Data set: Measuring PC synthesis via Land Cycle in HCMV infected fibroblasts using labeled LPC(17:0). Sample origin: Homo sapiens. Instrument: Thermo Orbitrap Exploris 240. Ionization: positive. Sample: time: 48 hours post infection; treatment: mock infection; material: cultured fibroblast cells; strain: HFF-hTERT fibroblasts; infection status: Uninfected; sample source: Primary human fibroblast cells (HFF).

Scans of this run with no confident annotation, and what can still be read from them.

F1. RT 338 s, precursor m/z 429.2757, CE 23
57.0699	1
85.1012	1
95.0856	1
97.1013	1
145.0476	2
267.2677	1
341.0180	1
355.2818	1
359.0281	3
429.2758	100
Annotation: Reads as siloxane background ion. (p = 0.95)

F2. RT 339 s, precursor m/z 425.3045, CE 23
407.2938	100 [C28H39O2+ (H2O lost)]
408.2977	2
425.3041	64 [C28H41O3+ precursor]
Annotation: Tentative composition C28H41O3+. This scan alone may not settle the call. (p = 0.74).
Possible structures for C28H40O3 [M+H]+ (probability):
9alpha,11alpha-dihydroxyergosta-4,6,8(14),22-tetraen-3-one, CC(C)C(C)C=CC(C)C1CCC2=C3C=CC4=CC(=O)CCC4(C)C3(O)C(O)CC21C: 9%
9alpha,15alpha-dihydroxyergosta-4,6,8(14),22-tetraene-3-one, CC(C)C(C)C=CC(C)C1CC(O)C2=C3C=CC4=CC(=O)CCC4(C)C3(O)CCC21C: 3%
other: 88%

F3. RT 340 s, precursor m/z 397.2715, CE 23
57.0698	62 [C4H9+]
71.0855	29 [C5H11+]
73.9731	13
81.0700	67 [C6H9+]
85.1012	14 [C6H13+]
95.0857	18 [C7H11+]
99.0805	21 [C6H11O+]
109.1013	16 [C8H13+]
127.1116	100 [C8H15O+]
155.1432	71 [C10H19O+]
159.7991	12
190.0927	12
228.9604	23
228.9722	14
323.2257	45
341.2362	28
Annotation: Tentative composition C21H42KO4+. Another ion of the same compound would help confirm this. (p = 0.71)

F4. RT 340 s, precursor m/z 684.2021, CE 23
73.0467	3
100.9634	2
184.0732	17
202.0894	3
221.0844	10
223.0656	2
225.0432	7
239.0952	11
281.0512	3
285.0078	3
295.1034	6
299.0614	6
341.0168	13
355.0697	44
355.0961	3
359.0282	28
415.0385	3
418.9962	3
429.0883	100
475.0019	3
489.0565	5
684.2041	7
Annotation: Reads as siloxane background ion. (p = 0.95)

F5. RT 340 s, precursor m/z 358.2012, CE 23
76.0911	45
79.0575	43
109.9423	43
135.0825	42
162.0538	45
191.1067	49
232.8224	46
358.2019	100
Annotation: Tentatively Bisphenol A diglycidyl ether, CC(C)(c1ccc(OCC2CO2)cc1)c1ccc(OCC2CO2)cc1 (C21H24O4, [M+NH4]+).

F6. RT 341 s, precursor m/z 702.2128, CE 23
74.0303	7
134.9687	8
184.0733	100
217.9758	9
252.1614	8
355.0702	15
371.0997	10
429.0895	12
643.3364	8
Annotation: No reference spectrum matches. Candidate ion formulas, none certain: C28H42NNaO16P+ (score 0.34, explains 84%).

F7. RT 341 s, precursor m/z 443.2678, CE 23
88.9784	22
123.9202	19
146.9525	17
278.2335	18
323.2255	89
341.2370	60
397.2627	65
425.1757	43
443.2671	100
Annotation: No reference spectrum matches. Candidate ion formulas, none certain: C20H45O6P2+ (score 0.27, explains 61%). Losses from the precursor: CH2O2 to 397.2627.

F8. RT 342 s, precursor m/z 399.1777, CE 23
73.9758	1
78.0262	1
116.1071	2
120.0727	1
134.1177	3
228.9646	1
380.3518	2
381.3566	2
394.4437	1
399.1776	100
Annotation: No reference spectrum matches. No formula scored well.

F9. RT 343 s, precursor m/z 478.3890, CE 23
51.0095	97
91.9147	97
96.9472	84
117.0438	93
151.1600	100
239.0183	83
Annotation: Ion formula C29H52NO4+; adduct and structure open. This scan alone may not settle the call. Some main peaks are unassigned, so the spectrum may be mixed.

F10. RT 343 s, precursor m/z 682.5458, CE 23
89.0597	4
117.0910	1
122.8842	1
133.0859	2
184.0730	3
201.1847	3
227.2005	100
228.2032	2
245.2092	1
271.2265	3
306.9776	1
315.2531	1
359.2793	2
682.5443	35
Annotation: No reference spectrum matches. Candidate ion formulas, none certain: C36H76NO10+ (score 0.88, explains 83%).

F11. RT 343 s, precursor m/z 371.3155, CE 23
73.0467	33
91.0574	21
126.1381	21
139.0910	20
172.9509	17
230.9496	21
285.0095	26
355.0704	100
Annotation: Reads as siloxane background ion. (p = 0.95)

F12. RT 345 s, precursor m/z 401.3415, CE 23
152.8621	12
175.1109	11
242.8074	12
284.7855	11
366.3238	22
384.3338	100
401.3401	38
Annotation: Ion formula C27H45O2+; adduct and structure open. This scan alone may not settle the call. Some main peaks are unassigned, so the spectrum may be mixed.

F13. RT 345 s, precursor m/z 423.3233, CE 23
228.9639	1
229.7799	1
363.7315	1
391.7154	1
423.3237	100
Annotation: Tentative composition C27H44NaO2+. Another ion of the same compound would help confirm this.

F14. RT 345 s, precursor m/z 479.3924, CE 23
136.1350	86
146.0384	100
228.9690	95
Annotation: Tentative composition C29H52NO4+. What was isolated is the M+1 isotope of that ion.

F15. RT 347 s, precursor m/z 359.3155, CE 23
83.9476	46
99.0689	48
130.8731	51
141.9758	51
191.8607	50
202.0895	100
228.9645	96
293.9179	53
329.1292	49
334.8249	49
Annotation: Tentative composition C21H43O4+. This scan alone may not settle the call. Some main peaks are unassigned, so the spectrum may be mixed.
